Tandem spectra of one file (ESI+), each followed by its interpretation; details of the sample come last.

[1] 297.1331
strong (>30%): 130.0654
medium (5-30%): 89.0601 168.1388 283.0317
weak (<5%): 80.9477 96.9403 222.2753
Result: By mass alone: 130.0654 C9H8N+, 89.0601 C4H9O2+. No confident formula. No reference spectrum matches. RT 9.5 min.

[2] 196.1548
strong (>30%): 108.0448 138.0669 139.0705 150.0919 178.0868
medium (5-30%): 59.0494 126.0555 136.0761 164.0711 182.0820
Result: Composition C8H22NO4+; not identified further. A better scan would help confirm this. RT 9.5 min.

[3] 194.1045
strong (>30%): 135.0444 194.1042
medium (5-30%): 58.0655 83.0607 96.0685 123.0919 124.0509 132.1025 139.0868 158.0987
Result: Best ion formula, uncertain: C8H12N5O+. A better scan would help confirm this. RT 9.5 min.

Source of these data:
Instrument: Q Exactive
Preparation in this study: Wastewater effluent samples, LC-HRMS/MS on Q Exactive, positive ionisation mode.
Material: wastewater effluent
Method: positive mode LC-MS/MS Q Exactive
Study: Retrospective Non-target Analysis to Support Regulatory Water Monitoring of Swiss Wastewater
Keywords: wastewater, wastewater effluent
